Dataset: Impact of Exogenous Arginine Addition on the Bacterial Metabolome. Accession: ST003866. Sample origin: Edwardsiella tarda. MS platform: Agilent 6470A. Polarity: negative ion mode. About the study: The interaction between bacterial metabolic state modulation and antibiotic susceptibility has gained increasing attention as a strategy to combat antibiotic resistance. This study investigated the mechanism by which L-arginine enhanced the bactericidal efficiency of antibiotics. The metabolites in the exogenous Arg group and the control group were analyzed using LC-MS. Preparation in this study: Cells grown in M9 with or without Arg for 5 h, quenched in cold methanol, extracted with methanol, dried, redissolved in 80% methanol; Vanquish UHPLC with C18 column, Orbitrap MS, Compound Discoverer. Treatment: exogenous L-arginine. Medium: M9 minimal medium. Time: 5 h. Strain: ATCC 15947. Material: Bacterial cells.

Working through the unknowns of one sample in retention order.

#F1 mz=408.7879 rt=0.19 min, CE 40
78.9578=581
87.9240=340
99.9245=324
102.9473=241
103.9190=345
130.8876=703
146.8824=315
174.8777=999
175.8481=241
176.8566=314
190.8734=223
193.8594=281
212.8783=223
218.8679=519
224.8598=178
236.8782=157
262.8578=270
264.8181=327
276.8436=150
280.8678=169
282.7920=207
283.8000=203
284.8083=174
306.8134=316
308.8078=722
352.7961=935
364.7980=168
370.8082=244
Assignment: Reads as inorganic or metal-containing ion. The spectrum may be mixed.

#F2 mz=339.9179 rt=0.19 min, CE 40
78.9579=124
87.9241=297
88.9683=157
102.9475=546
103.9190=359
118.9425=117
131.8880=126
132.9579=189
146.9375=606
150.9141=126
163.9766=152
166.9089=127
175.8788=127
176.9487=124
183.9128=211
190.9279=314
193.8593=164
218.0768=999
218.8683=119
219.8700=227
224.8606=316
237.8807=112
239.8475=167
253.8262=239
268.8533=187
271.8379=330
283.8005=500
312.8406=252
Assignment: Reads as inorganic or metal-containing ion. The spectrum may be mixed.

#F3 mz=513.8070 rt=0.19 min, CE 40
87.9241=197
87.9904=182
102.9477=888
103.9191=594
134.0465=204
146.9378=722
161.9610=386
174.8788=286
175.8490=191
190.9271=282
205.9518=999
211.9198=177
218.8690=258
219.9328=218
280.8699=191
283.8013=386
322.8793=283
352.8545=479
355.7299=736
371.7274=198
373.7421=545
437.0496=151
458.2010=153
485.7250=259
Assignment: Reads as inorganic or metal-containing ion. The spectrum may be mixed.

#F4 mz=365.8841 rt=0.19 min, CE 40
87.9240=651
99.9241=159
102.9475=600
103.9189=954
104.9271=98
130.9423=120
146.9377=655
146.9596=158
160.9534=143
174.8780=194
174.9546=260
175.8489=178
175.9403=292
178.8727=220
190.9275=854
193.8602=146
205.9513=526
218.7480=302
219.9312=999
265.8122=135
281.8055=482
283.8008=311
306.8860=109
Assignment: Reads as inorganic or metal-containing ion. The spectrum may be mixed.

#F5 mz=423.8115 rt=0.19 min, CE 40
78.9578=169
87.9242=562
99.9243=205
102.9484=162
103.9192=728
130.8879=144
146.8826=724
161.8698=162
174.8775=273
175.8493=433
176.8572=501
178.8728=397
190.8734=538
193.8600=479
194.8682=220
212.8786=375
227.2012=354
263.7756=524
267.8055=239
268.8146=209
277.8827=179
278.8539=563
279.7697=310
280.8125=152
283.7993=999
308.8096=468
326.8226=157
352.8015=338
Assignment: Reads as inorganic or metal-containing ion. The spectrum may be mixed.

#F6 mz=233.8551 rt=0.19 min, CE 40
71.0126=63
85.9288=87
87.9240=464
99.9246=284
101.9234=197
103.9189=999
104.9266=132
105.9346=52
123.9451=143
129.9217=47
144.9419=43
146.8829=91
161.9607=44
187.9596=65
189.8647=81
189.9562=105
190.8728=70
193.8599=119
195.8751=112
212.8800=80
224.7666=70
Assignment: Reads as inorganic or metal-containing ion. The spectrum may be mixed.

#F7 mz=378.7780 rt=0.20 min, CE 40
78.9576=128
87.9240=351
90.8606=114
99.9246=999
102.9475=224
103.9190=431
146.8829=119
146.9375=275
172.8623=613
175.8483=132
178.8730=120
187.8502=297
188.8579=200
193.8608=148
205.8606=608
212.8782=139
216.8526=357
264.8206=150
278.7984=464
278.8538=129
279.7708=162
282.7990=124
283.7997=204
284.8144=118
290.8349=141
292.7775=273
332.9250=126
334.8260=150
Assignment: Reads as inorganic or metal-containing ion. The spectrum may be mixed.

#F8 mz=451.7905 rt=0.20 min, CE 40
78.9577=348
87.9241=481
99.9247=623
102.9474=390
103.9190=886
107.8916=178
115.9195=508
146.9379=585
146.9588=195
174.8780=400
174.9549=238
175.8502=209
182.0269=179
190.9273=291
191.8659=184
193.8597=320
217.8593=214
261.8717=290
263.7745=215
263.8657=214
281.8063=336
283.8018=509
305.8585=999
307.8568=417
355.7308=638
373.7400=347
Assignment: Reads as inorganic or metal-containing ion. The spectrum may be mixed.

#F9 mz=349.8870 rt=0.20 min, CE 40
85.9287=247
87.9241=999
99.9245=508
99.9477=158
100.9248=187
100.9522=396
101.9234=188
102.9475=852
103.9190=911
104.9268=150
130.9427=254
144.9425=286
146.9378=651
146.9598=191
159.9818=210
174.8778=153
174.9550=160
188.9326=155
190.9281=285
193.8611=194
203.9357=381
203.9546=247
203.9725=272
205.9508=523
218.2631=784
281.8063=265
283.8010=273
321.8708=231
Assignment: Reads as inorganic or metal-containing ion.

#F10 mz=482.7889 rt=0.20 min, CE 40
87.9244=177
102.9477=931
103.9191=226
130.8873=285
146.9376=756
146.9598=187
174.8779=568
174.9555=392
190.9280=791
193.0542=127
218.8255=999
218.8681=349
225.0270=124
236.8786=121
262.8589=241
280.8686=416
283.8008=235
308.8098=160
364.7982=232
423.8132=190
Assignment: Reads as inorganic or metal-containing ion. The spectrum may be mixed.

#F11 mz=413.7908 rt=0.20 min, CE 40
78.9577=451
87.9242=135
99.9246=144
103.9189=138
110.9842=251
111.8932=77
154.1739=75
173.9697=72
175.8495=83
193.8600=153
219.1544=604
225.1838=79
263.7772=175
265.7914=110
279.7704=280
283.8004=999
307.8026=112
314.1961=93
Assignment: Reads as inorganic or metal-containing ion.

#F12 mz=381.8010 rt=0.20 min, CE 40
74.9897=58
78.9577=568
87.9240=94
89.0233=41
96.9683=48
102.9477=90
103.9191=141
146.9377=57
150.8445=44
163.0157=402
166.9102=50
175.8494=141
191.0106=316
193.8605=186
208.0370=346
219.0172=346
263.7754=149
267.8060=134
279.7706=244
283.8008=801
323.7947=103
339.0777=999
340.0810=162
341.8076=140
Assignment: Reads as inorganic or metal-containing ion. The spectrum may be mixed.

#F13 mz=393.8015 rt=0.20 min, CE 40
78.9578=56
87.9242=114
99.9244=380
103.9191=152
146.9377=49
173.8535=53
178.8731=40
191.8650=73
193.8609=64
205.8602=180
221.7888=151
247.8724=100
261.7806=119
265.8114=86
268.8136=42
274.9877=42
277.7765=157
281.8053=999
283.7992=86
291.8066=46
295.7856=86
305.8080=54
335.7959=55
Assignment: Reads as inorganic or metal-containing ion. The spectrum may be mixed.

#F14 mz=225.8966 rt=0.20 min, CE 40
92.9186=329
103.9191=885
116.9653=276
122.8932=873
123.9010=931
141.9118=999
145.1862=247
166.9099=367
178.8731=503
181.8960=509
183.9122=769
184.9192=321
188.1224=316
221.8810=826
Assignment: Reads as inorganic or metal-containing ion.

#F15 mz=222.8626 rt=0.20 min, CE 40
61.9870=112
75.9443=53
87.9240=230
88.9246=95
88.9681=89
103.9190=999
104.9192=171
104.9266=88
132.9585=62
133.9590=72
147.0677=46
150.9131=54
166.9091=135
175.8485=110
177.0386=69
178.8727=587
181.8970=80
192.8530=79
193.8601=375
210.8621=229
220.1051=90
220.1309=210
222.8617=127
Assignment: Reads as inorganic or metal-containing ion. The spectrum may be mixed.

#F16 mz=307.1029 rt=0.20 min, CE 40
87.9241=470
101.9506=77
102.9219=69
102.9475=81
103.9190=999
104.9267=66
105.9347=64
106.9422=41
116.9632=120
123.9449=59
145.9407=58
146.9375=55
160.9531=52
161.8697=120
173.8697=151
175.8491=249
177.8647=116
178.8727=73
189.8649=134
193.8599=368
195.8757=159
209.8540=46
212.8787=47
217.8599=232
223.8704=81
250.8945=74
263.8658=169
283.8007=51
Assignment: Tentative composition C12H19O9-. This ion alone may not settle the call. Some main peaks are unassigned, so the spectrum may be mixed. The spectrum may be mixed.

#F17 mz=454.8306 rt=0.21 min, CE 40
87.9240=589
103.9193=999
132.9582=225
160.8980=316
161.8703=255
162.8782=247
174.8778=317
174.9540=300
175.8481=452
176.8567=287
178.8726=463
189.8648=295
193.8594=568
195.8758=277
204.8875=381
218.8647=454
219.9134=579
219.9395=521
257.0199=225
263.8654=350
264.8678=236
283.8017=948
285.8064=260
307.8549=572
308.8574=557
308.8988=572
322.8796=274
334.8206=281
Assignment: Reads as inorganic or metal-containing ion. The spectrum may be mixed.

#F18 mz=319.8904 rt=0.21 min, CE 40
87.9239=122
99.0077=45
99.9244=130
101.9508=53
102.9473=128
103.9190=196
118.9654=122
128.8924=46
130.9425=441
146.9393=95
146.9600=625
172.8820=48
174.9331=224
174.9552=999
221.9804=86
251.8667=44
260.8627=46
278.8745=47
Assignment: Reads as inorganic or metal-containing ion. The spectrum may be mixed.

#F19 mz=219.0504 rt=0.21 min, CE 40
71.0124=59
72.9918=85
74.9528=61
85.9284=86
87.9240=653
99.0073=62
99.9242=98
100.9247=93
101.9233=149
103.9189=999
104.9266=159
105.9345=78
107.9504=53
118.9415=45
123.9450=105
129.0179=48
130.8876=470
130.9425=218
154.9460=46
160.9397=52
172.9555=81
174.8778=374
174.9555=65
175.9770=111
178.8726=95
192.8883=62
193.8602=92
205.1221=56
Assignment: Tentative composition C8H11O7-. This ion alone may not settle the call. Some main peaks are unassigned, so the spectrum may be mixed. The spectrum may be mixed.
